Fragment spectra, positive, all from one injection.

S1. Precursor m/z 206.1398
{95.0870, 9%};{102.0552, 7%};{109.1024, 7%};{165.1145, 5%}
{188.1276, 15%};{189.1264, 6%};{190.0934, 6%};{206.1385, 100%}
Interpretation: Tentative composition C9H20NO4+. RT 7.6 min.
Fragment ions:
  m/z 206.1385 precursor
  m/z 188.1276 C9H18NO3+ (loss of H2O)
  m/z 109.1024 C8H13+ (loss of CH7NO4)
  m/z 102.0552 C4H8NO2+
  m/z 95.0870 C7H11+

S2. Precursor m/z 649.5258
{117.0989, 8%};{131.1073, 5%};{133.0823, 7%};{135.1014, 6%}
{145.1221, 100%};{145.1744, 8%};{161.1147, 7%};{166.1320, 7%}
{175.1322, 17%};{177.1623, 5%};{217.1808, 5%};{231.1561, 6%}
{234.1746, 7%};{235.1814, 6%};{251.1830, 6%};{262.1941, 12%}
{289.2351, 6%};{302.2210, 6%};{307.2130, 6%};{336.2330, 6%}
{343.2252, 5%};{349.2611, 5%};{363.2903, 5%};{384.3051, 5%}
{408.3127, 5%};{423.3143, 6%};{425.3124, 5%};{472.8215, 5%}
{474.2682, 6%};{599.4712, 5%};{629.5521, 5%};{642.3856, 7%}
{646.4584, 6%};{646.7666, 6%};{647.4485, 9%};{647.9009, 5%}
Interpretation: Tentative composition C36H73O9+. RT 8.0 min.
Fragment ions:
  m/z 425.3124 C21H45O8+
  m/z 349.2611 C18H37O6+
  m/z 343.2252 C22H31O3+
  m/z 307.2130 C15H31O6+
  m/z 289.2351 C16H33O4+
  m/z 251.1830 C12H27O5+
  m/z 231.1561 C12H23O4+
  m/z 217.1808 C12H25O3+
  m/z 177.1623 C13H21+
  m/z 175.1322 C9H19O3+
  m/z 145.1221 C8H17O2+
  m/z 135.1014 C6H15O3+
  m/z 131.1073 C7H15O2+

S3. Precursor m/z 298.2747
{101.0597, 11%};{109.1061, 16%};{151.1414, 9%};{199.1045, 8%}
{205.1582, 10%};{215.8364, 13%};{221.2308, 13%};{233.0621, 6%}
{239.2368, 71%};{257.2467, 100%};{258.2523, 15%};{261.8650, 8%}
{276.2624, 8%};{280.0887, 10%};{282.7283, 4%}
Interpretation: Tentative composition C18H36NO2+. This scan alone may not settle the call. RT 7.7 min.
Fragment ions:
  m/z 257.2467 C16H33O2+ (loss of C2H3N)
  m/z 239.2368 C16H31O+ (loss of C2H5NO)
  m/z 101.0597 C5H9O2+

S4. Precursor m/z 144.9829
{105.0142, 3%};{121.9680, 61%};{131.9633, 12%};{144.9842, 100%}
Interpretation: Tentative composition C5H2N2NaS+. RT 8.0 min.

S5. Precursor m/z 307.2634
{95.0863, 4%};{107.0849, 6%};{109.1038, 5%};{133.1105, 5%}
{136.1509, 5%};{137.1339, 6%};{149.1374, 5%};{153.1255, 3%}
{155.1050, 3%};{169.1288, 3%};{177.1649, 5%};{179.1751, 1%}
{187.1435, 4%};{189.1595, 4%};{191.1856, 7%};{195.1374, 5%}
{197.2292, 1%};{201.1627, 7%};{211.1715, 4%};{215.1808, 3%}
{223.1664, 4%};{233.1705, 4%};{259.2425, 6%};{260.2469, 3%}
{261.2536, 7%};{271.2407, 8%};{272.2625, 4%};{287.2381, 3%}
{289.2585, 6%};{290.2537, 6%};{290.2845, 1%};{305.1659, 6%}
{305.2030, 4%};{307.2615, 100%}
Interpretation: The ion is C20H35O2+. RT 7.6 min.

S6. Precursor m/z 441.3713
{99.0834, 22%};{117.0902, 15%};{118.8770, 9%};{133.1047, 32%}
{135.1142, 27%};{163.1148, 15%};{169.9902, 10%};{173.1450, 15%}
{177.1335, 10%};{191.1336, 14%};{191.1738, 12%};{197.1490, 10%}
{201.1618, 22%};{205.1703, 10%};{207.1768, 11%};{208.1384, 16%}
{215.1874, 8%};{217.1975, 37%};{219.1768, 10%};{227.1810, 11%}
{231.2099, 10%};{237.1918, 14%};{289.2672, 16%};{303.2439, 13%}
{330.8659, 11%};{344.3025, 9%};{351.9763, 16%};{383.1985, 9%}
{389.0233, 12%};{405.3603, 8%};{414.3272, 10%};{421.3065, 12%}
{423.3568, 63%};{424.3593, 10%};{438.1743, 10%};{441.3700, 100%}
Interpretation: Tentative composition C30H49O2+. Some main peaks are unassigned, so the spectrum may be mixed. RT 7.9 min.

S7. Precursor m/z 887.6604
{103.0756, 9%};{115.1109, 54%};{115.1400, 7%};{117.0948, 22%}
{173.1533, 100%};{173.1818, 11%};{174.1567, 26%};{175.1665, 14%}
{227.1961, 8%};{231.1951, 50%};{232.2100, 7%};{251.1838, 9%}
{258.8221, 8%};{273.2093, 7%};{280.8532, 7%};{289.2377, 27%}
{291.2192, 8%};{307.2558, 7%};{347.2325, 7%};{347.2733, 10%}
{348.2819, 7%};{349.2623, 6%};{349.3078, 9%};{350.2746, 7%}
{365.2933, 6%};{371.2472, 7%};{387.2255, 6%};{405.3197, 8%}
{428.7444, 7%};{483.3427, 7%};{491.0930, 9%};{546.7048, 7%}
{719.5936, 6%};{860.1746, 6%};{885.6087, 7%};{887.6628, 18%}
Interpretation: Tentative composition C46H95O15+. Likely class: Organooxygen compounds. This scan alone may not settle the call. RT 7.9 min.
Chance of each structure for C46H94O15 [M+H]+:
  CCCCOCC(C)OCC(C)OCC(C)OCC(C)OCC(C)OCC(C)OCC(C)OCC(C)OCC(C)OCC(C)OCC(C)OCC(C)OCC(C)OCC(C)O 0.20
  CCCCOC(C)COC(C)COC(C)COC(C)COC(C)COC(C)COC(C)COC(C)COC(C)COC(C)COC(C)COC(C)COC(C)COC(C)CO 0.17
  none of these 0.63
Fragment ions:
  m/z 887.6628 precursor
  m/z 719.5936 C41H83O9+
  m/z 483.3427 C31H47O4+
  m/z 405.3197 C22H45O6+
  m/z 387.2255 C16H35O10+
  m/z 365.2933 C19H41O6+
  m/z 349.3078 C23H41O2+
  m/z 347.2733 C26H35+
  m/z 347.2325 C25H31O+
  m/z 291.2192 C15H31O5+
  m/z 289.2377 C16H33O4+
  m/z 251.1838 C12H27O5+
  m/z 231.1951 C13H27O3+
  m/z 173.1533 C10H21O2+
  m/z 115.1109 C7H15O+
  m/z 103.0756 C5H11O2+

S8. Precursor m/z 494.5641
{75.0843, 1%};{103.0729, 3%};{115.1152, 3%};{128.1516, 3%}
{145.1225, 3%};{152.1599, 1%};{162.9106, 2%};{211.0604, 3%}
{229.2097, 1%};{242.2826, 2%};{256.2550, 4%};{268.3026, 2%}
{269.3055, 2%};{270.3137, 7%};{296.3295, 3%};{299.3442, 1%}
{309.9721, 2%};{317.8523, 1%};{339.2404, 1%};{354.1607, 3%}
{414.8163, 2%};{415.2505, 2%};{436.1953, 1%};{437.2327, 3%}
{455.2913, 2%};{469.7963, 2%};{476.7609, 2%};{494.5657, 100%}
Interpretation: Tentative composition C34H72N+. RT 8.1 min.

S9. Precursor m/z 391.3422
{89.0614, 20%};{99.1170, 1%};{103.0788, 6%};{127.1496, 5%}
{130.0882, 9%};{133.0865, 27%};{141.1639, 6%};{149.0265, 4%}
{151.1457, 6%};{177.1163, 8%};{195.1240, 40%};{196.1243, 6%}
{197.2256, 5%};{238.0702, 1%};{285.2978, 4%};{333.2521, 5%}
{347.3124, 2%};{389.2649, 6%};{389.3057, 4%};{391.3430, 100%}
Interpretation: [M+H]+ of C22H46O5; a weak lead is 2-[2-[2-(2-tetradecoxyethoxy)ethoxy]ethoxy]ethanol, CCCCCCCCCCCCCCOCCOCCOCCOCCO or something close to it. Likely class: Organooxygen compounds. RT 7.4 min.
Chance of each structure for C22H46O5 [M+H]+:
  2-[2-[2-(2-tetradecoxyethoxy)ethoxy]ethoxy]ethanol, CCCCCCCCCCCCCCOCCOCCOCCOCCO 0.55
  none of these 0.45
Fragment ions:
  m/z 391.3430 precursor
  m/z 347.3124 C20H43O4+ (loss of C2H4O)
  m/z 197.2256 C14H29+
  m/z 195.1240 C8H19O5+
  m/z 141.1639 C10H21+
  m/z 127.1496 C9H19+

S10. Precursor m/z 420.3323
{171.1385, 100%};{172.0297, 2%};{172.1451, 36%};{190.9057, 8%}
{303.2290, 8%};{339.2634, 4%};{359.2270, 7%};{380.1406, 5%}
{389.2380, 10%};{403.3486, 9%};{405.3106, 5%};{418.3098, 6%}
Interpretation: [M+NH4]+ of C22H42O6; best candidate, uncertain: Triethylene glycol bis(2-ethylhexanoate), CCCCC(CC)C(=O)OCCOCCOCCOC(=O)C(CC)CCCC. This scan alone may not settle the call. RT 7.5 min.
Chance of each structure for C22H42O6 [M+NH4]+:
  Triethylene glycol bis(2-ethylhexanoate), CCCCC(CC)C(=O)OCCOCCOCCOC(=O)C(CC)CCCC 0.51
  none of these 0.49
Fragment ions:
  m/z 303.2290 C20H31O2+
  m/z 171.1385 C10H19O2+

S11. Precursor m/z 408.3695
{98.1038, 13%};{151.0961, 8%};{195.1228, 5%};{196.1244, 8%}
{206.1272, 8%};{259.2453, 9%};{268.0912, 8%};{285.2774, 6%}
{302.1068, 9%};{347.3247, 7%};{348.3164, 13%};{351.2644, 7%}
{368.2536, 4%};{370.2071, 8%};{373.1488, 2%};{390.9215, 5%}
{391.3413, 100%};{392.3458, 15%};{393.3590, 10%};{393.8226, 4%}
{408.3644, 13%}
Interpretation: [M+NH4]+ of C22H46O5; a weak lead is 2-[2-[2-(2-tetradecoxyethoxy)ethoxy]ethoxy]ethanol, CCCCCCCCCCCCCCOCCOCCOCCOCCO or something close to it. Likely class: Organooxygen compounds. This scan alone may not settle the call. RT 7.4 min.
Chance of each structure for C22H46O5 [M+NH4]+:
  2-[2-[2-(2-tetradecoxyethoxy)ethoxy]ethoxy]ethanol, CCCCCCCCCCCCCCOCCOCCOCCOCCO 0.55
  none of these 0.45
Fragment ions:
  m/z 408.3644 precursor
  m/z 391.3413 C22H47O5+ (loss of NH3)
  m/z 195.1228 C8H19O5+
  m/z 151.0961 C6H15O4+

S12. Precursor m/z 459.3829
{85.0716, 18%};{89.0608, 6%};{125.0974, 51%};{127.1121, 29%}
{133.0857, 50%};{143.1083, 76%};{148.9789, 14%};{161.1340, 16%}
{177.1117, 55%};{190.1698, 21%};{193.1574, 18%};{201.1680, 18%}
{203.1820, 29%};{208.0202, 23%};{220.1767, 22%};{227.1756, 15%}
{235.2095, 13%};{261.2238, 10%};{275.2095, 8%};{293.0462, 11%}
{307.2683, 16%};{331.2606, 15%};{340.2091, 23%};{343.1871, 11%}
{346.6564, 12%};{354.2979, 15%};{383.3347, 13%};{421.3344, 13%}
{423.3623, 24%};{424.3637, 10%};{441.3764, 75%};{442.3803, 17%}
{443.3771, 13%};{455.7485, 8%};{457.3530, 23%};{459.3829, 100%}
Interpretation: Tentative composition C30H51O3+. RT 7.8 min.
Chance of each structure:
  ocotillone, CC(C)(O)C1CCC(C)(C2CCC3(C)C2CCC2C4(C)CCC(=O)C(C)(C)C4CCC23C)O1 as [M+H]+ 0.14
  CC(C)(O)C1CCC(C)(C2CCC3(C)C2C(O)CC2C4(C)CCC(O)C(C)(C)C4CCC23C)O1 as [M+H-H2O]+ 0.06
  CC(CCC(=O)C(C)(C)O)C1CCC2(C)C3=C(CCC12C)C1(C)CCC(O)C(C)(C)C1CC3 as [M+H]+ 0.03
  none of these 0.77
Fragment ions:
  m/z 459.3829 precursor
  m/z 441.3764 C30H49O2+ (loss of H2O)
  m/z 423.3623 C30H47O+ (loss of 2 H2O)
  m/z 383.3347 C27H43O+ (loss of C3H8O2)
  m/z 331.2606 C22H35O2+
  m/z 261.2238 C18H29O+
  m/z 193.1574 C13H21O+
  m/z 161.1340 C12H17+
  m/z 143.1083 C8H15O2+
  m/z 127.1121 C8H15O+
  m/z 125.0974 C8H13O+

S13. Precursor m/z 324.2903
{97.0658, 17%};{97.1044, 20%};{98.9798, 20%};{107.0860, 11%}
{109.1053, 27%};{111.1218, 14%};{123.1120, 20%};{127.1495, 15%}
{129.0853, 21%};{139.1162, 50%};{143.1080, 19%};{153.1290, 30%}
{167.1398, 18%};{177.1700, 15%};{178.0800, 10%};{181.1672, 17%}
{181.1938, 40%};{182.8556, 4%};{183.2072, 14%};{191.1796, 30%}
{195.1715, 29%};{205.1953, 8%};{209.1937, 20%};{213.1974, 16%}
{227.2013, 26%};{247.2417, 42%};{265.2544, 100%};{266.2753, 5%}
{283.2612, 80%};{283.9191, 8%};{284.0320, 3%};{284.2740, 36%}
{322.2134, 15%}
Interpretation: Tentative composition C20H38NO2+. RT 7.8 min.
Fragment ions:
  m/z 283.2612 C18H35O2+ (loss of C2H3N)
  m/z 265.2544 C18H33O+ (loss of C2H5NO)
  m/z 247.2417 C18H31+ (loss of C2H7NO2)
  m/z 227.2013 C14H27O2+ (loss of C6H11N)
  m/z 205.1953 C15H25+
  m/z 191.1796 C14H23+
  m/z 181.1938 C13H25+
  m/z 153.1290 C10H17O+
  m/z 143.1080 C8H15O2+
  m/z 127.1495 C9H19+
  m/z 107.0860 C8H11+
  m/z 97.0658 C6H9O+

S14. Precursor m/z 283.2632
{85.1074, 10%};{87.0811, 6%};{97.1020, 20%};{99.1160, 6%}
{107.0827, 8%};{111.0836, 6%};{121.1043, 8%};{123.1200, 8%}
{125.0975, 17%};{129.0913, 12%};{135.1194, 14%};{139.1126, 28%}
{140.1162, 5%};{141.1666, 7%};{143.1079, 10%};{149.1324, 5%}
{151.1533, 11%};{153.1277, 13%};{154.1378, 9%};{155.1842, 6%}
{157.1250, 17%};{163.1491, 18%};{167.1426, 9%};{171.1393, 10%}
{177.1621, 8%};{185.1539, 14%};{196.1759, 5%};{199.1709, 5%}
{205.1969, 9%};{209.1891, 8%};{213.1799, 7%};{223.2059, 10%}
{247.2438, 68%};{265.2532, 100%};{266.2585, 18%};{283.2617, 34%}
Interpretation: Probably FA 18:1, C18H34O2, as [M+H]+. RT 7.8 min.
Fragment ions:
  m/z 283.2617 precursor
  m/z 265.2532 C18H33O+ (loss of H2O)
  m/z 247.2438 C18H31+ (loss of 2 H2O)
  m/z 223.2059 C15H27O+ (loss of C3H8O)
  m/z 209.1891 C14H25O+ (loss of C4H10O)
  m/z 205.1969 C15H25+ (loss of C3H10O2)
  m/z 199.1709 C12H23O2+ (loss of C6H12)
  m/z 185.1539 C11H21O2+ (loss of C7H14)
  m/z 171.1393 C10H19O2+
  m/z 167.1426 C11H19O+
  m/z 153.1277 C10H17O+
  m/z 149.1324 C11H17+
  m/z 143.1079 C8H15O2+
  m/z 139.1126 C9H15O+
  m/z 129.0913 C7H13O2+
  m/z 125.0975 C8H13O+
  m/z 99.1160 C7H15+
  m/z 97.1020 C7H13+
  m/z 87.0811 C5H11O+

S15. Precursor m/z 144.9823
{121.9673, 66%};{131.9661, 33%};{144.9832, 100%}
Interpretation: The ion is C5H2N2NaS+. This scan alone may not settle the call. RT 8.1 min.

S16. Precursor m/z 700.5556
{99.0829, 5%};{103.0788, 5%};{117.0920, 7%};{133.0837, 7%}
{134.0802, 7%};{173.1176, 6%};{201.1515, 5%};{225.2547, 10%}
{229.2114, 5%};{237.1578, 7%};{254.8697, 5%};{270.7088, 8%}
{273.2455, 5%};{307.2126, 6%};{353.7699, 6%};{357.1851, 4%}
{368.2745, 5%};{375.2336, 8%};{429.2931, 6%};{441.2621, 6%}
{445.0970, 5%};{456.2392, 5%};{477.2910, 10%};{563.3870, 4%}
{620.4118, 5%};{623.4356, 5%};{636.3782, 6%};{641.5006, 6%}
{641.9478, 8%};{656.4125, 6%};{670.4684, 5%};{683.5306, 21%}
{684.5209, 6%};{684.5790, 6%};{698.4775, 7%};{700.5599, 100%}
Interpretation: Tentative composition C36H78NO11+. This scan alone may not settle the call. RT 7.9 min.

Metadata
Organism: Homo sapiens
Mass spectrometer: maXis
Preparation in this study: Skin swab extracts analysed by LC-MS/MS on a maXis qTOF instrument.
Material: skin swab extract
Dataset: skin swabs
